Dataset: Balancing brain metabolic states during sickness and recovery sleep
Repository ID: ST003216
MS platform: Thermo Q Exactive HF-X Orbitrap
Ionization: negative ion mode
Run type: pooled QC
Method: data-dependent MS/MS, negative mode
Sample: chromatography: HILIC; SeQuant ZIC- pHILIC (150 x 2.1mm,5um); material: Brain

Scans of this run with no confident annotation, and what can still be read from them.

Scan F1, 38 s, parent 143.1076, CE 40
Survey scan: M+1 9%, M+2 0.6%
60.926 (41), 83.050 (81, C5H7O- loss of C3H8O), 99.925 (100), 101.061 (78, C5H9O2- loss of C3H6)
Call: Likely formula C8H16O2 ([M-H]-, ion C8H15O2-).

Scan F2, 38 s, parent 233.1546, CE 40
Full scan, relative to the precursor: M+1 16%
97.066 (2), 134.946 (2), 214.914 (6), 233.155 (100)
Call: Tentative composition C15H21O2-.

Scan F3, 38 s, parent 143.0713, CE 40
99.045 (47, C5H7O2- loss of C2H4O), 118.858 (33), 143.072 (100, C7H11O3- (precursor))
Call: Ion formula C7H11O3-; adduct and structure open. This scan alone may not settle the call. The spectrum may be mixed.

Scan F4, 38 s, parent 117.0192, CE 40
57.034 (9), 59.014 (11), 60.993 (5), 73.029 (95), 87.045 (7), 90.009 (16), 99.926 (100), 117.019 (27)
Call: Ion formula C4H5O4-; adduct and structure open. The spectrum may be mixed.

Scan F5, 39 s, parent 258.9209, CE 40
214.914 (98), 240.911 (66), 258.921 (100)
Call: Likely inorganic or metal-containing ion.

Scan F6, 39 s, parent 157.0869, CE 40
78.959 (61), 113.061 (82, C6H9O2- loss of C2H4O), 139.076 (26, C8H11O2- loss of H2O), 157.087 (100, C8H13O3- (precursor))
Call: Likely formula C8H14O3 ([M-H]-, ion C8H13O3-). The spectrum may be mixed.
Candidates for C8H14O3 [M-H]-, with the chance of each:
  0.32 2-Oxooctanoic acid, CCCCCCC(=O)C(=O)O
  0.03 1-(1-hydroxyethyl)cyclopentane-1-carboxylic acid, CC(O)C1(C(=O)O)CCCC1
  0.65 not listed

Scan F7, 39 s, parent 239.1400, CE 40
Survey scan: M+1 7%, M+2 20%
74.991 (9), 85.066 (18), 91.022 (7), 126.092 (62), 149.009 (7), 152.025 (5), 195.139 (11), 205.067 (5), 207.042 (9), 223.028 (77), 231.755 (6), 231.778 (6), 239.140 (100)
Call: Tentative composition C12H19N2O3-.

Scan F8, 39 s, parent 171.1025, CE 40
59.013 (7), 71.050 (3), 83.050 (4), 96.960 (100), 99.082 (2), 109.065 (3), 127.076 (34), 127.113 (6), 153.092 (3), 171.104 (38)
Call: Tentative composition C9H15O3-. The spectrum may be mixed.

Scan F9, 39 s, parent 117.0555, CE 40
57.034 (13, C3H5O- loss of C2H4O2), 59.013 (9, C2H3O2- loss of C3H6O), 71.050 (9, C4H7O- loss of CH2O2), 72.010 (5), 73.029 (100, C3H5O2- loss of C2H4O), 87.045 (6, C4H7O2- loss of CH2O), 93.997 (6), 99.009 (14), 99.926 (96), 117.055 (10, C5H9O3- (precursor))
Call: Tentative composition C5H9O3-. Another ion of the same compound would help confirm this. The spectrum may be mixed.

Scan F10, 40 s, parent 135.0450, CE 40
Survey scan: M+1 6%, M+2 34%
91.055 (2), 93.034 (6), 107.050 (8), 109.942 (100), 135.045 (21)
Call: Likely formula C8H8O2 ([M-H]-, ion C8H7O2-). Much of the strong signal is not assigned to this ion.

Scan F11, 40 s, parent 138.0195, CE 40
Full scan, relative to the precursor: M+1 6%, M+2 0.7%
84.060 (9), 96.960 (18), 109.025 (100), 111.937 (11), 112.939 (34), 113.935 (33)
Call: Likely formula C6H5NO3 ([M-H]-, ion C6H4NO3-). Much of the strong signal is not assigned to this ion.

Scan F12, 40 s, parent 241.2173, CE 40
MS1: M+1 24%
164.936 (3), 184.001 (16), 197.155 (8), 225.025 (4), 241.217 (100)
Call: Tentative composition C15H29O2-.

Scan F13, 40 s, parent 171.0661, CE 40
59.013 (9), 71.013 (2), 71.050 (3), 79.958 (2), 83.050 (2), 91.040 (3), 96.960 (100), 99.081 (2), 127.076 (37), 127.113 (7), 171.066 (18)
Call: Ion formula C8H11O4-; adduct and structure open. The spectrum may be mixed.

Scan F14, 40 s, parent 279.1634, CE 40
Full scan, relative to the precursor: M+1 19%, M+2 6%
51.921 (3), 79.958 (3), 96.960 (100, HO4S- loss of C13H26), 116.944 (3), 279.163 (95, C13H27O4S- (precursor))
Call: Likely formula C13H28O4S ([M-H]-, ion C13H27O4S-). Likely class: Organic sulfuric acids and derivatives.
Candidates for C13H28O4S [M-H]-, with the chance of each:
  0.28 tridecyl hydrogen sulfate, CCCCCCCCCCCCCOS(=O)(=O)O
  0.05 tridecan-7-yl hydrogen sulfate, CCCCCCC(CCCCCC)OS(=O)(=O)O
  0.04 10-methyldodecyl hydrogen sulfate, CCC(C)CCCCCCCCCOS(=O)(=O)O
  0.04 4-methyldodecyl hydrogen sulfate, CCCCCCCCC(C)CCCOS(=O)(=O)O
  0.04 2-methyldodecyl hydrogen sulfate, CCCCCCCCCCC(C)COS(=O)(=O)O
  0.55 not listed

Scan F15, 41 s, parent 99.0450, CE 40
57.034 (100, C3H5O- loss of C2H2O), 57.949 (16), 99.045 (92, C5H7O2- (precursor))
Call: Likely penta-1,4-diene-2,4-diol, C=C(O)CC(=C)O (C5H8O2, [M-H]-). This scan alone may not settle the call. The spectrum may be mixed.
Candidates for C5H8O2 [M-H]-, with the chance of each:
  0.73 penta-1,4-diene-2,4-diol, C=C(O)CC(=C)O
  0.27 not listed
